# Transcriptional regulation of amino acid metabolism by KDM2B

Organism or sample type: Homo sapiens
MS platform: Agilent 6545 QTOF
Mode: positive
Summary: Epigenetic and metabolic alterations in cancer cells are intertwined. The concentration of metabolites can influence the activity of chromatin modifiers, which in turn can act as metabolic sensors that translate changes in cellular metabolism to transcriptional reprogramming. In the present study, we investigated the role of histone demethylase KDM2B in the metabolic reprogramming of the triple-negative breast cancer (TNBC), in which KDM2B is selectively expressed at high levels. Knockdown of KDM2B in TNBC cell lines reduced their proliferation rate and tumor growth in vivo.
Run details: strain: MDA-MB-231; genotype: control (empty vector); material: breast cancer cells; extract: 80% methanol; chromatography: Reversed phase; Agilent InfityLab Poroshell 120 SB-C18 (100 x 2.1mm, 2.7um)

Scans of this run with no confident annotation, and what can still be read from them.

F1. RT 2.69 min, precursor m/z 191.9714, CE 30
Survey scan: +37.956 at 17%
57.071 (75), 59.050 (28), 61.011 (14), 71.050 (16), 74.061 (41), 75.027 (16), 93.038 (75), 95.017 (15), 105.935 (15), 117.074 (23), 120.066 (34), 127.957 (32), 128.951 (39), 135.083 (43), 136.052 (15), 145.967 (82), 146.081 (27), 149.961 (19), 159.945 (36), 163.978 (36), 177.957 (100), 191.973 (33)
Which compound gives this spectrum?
Reads as inorganic or metal-containing ion. (p = 0.80)

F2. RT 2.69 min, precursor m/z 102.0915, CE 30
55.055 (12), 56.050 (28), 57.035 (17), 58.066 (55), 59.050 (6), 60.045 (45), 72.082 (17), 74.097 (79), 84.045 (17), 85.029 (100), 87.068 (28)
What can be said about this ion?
Fragments: 74.097 C4H12N+, 60.045 C2H6NO+, 58.066 C3H8N+, 56.050 C3H6N+. Ion formula C5H12NO+; adduct and structure open. (p = 0.93)

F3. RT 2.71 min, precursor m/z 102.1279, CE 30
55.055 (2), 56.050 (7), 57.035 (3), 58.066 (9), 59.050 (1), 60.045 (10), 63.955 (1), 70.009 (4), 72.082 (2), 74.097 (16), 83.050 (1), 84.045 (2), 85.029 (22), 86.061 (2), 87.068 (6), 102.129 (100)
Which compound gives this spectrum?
Ion C6H16N+, likely [M+H]+ of C6H15N; structure open.

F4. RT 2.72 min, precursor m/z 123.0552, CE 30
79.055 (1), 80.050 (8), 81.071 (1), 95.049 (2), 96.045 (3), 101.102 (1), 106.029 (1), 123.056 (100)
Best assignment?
Fragments: 106.029 C6H4NO+, 96.045 C5H6NO+, 80.050 C5H6N+. [M+H]+ of C6H6N2O; a weak lead is Nicotinamide, NC(=O)c1cccnc1 or something close to it. (p = 0.66).
Possible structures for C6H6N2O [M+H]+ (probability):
Nicotinamide, NC(=O)c1cccnc1 (40%)
something else (60%)

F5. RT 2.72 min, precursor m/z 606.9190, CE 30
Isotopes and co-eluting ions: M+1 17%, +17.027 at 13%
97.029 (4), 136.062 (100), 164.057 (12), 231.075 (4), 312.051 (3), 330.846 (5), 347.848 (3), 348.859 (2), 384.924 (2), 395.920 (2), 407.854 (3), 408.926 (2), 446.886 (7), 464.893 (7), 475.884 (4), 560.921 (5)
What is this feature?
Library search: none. No confident formula. Small ions: 164.057 C6H6N5O+, 136.062 C5H6N5+. Possible markers: 136.062 (protonated adenine).

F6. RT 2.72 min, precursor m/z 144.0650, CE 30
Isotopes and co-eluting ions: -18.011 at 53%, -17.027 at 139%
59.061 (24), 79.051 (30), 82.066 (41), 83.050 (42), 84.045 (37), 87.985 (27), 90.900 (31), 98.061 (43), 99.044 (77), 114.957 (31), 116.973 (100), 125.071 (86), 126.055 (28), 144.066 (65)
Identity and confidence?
Ion formula C6H10NO3+; adduct and structure open. This scan alone may not settle the call.

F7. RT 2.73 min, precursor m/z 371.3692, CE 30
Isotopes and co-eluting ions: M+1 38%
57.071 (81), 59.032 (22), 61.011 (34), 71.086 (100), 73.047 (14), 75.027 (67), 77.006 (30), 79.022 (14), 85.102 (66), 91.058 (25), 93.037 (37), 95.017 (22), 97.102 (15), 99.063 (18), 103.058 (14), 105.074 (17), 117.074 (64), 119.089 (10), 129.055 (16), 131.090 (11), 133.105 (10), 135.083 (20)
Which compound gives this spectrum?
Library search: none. No confident formula. Small ions: 129.055 C6H9O3+, 97.102 C7H13+, 85.102 C6H13+.

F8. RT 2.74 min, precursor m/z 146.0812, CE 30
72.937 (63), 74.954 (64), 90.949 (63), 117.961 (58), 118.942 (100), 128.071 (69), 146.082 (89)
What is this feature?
Ion formula probably C6H12NO3+. This scan alone may not settle the call. Some main peaks are unassigned, so the spectrum may be mixed.

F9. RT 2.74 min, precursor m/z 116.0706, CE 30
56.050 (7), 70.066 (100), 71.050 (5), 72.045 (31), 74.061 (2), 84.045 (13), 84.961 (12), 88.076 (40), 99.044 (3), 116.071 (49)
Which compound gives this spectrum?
Ion C5H10NO2+, likely [M+H]+ of C5H9NO2; structure open. (p = 0.77)

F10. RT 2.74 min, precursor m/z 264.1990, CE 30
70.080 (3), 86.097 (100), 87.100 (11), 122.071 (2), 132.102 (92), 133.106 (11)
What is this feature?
Ion formula C12H27N2O4+; adduct and structure open. The selected precursor is its M+1 isotope peak. (p = 0.97)

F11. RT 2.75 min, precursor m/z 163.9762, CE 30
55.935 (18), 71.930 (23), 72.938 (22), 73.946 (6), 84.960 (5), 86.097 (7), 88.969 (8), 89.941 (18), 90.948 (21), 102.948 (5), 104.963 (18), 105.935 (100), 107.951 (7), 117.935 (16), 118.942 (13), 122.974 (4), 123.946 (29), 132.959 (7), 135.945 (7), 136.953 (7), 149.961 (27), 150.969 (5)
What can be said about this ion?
Reads as inorganic or metal-containing ion. (p = 0.80)

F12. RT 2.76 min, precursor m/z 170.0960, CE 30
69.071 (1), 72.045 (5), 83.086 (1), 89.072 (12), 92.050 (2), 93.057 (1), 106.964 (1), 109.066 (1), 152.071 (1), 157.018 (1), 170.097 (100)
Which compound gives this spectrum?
Ion formula C12H12N+; adduct and structure open.

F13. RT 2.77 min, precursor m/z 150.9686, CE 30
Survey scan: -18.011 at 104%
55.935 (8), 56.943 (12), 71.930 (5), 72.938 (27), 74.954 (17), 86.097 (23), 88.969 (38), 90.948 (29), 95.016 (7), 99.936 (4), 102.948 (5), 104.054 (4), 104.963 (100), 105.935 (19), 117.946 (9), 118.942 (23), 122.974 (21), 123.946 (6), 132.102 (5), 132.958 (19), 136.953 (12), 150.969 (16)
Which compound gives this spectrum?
Reads as inorganic or metal-containing ion. (p = 0.80)

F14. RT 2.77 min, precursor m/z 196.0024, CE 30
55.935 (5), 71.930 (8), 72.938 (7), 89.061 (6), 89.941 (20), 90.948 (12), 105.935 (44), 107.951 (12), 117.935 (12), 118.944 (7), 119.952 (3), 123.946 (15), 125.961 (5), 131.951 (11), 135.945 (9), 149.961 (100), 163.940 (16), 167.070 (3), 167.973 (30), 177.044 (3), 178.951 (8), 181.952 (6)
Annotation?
Reads as inorganic or metal-containing ion. (p = 0.80)

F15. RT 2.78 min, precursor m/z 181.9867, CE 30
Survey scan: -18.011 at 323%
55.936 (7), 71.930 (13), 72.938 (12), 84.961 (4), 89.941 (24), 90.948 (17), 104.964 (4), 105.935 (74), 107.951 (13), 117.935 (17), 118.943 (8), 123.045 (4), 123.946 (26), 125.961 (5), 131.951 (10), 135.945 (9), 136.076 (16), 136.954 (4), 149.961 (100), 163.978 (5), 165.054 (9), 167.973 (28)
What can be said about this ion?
Reads as inorganic or metal-containing ion. (p = 0.80)

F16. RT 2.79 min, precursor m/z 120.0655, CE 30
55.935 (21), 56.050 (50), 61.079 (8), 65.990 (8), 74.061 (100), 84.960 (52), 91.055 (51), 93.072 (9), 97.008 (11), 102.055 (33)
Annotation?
Assigned ions: 102.055 C4H8NO2+, 74.061 C3H8NO+, 56.050 C3H6N+. Likely threonine, CC(O)C(N)C(=O)O (C4H9NO3, [M+H]+). (p = 0.79).
Possible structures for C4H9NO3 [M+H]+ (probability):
threonine, CC(O)C(N)C(=O)O (79%)
Homoserine, NC(CCO)C(=O)O (4%)
something else (17%)

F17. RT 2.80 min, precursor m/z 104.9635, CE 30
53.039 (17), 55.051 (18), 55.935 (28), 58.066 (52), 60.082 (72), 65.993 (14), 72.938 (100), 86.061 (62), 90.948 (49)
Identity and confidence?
Probably not a sample metabolite as such: iron adduct ion, FeCH5O2+. (p = 0.97)

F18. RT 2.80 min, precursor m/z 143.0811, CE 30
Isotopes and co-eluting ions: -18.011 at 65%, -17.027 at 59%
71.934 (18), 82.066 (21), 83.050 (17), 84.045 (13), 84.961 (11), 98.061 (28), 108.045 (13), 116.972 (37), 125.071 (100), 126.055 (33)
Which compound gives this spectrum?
Fragment formulas: 126.055 C6H8NO2+, 125.071 C6H9N2O+, 98.061 C5H8NO+. Ion C6H11N2O2+, likely [M+H]+ of C6H10N2O2; structure open. (p = 0.83)

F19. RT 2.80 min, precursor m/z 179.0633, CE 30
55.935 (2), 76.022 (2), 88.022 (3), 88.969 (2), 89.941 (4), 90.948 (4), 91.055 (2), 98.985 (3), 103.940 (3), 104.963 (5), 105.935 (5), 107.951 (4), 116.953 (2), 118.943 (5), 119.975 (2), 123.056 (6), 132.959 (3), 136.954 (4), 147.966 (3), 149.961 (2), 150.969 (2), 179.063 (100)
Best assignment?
Reads as inorganic or metal-containing ion. (p = 0.80)

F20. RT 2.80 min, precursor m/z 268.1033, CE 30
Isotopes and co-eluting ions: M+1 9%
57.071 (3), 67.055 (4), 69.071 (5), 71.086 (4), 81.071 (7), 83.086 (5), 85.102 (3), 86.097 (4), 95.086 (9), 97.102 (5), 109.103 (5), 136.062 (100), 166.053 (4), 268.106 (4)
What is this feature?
Likely Adenosine, Nc1ncnc2c1ncn2C1OC(CO)C(O)C1O or a close isomer (C10H13N5O4, [M+H]+). (p = 0.79).
Possible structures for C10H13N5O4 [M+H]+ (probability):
Adenosine, Nc1ncnc2c1ncn2C1OC(CO)C(O)C1O (40%)
something else (60%)

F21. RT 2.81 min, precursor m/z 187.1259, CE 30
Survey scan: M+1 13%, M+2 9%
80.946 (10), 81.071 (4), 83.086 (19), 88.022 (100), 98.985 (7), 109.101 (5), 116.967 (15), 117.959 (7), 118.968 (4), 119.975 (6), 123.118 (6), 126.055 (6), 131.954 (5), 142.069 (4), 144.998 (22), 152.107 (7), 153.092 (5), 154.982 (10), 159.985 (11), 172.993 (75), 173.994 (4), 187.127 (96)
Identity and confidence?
Main product ions: 88.022 C3H6NS+, 83.086 C6H11+. Ion C9H19N2S+, likely [M+H]+ of C9H18N2S; structure open.

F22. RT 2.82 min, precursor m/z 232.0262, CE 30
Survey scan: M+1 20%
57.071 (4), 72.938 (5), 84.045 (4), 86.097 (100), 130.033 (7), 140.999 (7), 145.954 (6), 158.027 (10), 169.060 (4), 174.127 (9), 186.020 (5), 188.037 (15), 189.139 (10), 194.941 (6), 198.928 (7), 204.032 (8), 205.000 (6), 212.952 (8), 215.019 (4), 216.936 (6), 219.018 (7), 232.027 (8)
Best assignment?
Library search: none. No confident formula. Neutral losses: CO2 to 188.037, C2H2O3 to 158.027.
